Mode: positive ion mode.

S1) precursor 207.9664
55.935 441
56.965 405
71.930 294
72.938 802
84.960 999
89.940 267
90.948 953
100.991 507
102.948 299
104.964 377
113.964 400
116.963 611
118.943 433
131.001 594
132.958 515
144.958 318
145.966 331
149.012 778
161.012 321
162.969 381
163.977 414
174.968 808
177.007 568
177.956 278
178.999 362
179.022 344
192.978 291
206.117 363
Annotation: Reads as inorganic or metal-containing ion. (p = 0.80). It comes off at 6.2 min.

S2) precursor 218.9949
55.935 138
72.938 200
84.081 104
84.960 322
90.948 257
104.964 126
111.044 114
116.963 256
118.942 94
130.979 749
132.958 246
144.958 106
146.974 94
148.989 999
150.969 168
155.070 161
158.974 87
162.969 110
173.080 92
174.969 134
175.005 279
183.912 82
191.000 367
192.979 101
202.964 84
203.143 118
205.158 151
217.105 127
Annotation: Likely iron adduct ion: FeC6H11O5+. (p = 0.93). It comes off at 6.2 min.

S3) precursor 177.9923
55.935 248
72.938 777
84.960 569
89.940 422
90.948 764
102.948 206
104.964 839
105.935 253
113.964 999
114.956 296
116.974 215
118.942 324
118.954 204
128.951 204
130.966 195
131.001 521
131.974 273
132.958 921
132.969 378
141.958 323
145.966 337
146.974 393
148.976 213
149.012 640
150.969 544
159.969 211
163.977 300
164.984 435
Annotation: Reads as inorganic or metal-containing ion. (p = 0.80). It comes off at 6.2 min.

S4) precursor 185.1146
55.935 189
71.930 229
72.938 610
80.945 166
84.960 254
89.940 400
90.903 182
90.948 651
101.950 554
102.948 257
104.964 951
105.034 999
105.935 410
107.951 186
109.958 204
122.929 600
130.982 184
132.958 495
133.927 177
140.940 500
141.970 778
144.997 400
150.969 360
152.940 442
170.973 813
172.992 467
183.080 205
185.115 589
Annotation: Unknown. It comes off at 6.2 min.

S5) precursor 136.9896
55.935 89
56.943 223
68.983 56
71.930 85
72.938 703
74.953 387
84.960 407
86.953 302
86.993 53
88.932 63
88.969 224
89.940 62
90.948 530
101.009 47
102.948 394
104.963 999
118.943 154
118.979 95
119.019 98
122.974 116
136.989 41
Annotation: Reads as inorganic or metal-containing ion. (p = 0.80). It comes off at 6.2 min.

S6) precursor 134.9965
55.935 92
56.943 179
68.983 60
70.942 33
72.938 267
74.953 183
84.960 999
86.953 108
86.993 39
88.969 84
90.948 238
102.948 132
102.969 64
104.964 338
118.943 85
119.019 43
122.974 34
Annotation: Reads as inorganic or metal-containing ion. (p = 0.80). It comes off at 6.3 min.

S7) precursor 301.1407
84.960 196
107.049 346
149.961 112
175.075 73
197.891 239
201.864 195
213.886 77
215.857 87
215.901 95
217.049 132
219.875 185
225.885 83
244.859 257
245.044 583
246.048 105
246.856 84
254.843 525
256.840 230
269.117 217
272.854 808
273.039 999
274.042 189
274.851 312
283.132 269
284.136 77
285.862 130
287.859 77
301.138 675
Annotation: Ion formula C16H22NaO4+; adduct and structure open. This ion alone may not settle the call. Much of the strong signal is not assigned to this ion. It comes off at 6.3 min.

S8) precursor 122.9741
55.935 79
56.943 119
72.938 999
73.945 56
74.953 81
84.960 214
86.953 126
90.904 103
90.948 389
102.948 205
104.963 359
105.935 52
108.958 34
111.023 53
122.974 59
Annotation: Reads as inorganic or metal-containing ion. (p = 0.80). It comes off at 6.3 min.

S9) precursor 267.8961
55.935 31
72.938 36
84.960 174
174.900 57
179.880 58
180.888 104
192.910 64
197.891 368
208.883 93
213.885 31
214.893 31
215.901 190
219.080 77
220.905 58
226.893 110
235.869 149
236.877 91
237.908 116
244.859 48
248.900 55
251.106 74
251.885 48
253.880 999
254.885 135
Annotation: Reads as inorganic or metal-containing ion. (p = 0.80). It comes off at 6.3 min.

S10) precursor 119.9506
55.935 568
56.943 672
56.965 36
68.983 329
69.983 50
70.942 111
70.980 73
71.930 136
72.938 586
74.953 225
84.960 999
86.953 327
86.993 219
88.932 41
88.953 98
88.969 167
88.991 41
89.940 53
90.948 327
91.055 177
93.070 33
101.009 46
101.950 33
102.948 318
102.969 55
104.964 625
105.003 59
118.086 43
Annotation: Reads as inorganic or metal-containing ion. (p = 0.80). It comes off at 6.3 min.

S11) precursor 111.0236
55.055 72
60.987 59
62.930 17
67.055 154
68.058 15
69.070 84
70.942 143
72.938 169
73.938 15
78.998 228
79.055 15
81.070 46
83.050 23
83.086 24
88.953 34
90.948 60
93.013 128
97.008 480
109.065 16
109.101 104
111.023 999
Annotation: Losses from the precursor: H2O to 93.013, CH4O to 78.998. It comes off at 6.3 min.

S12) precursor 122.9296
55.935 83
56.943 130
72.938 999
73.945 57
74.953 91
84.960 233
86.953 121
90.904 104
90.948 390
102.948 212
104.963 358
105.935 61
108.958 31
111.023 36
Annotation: Reads as inorganic or metal-containing ion. (p = 0.80). It comes off at 6.3 min.

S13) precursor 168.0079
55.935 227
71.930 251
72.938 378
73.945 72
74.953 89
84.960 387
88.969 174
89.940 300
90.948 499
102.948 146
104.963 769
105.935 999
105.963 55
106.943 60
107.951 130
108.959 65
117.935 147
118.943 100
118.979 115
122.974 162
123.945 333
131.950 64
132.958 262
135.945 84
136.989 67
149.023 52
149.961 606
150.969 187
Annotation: Reads as inorganic or metal-containing ion. (p = 0.80). It comes off at 6.3 min.

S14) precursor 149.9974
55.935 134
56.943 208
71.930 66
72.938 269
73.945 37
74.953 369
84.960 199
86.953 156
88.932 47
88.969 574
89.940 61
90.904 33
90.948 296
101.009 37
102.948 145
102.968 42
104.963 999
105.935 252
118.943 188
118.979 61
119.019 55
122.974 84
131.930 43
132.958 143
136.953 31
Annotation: Reads as inorganic or metal-containing ion. (p = 0.80). It comes off at 6.3 min.

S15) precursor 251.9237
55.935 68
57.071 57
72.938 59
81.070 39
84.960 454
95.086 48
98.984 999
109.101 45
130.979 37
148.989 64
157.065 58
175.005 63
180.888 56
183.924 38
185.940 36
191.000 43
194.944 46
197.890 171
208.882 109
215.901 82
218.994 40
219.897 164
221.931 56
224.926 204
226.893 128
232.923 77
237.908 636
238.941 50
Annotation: Reads as inorganic or metal-containing ion. (p = 0.80). It comes off at 6.3 min.

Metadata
Sample origin: Nelumbo nucifera
MS platform: Q Exactive
Study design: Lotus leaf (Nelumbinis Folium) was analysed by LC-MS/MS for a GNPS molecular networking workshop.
Method: Q Exactive
Material: leaf
Dataset: Workshop molecular network
Tags: Lotus leaf (Nelumbinis Folium), GNPS
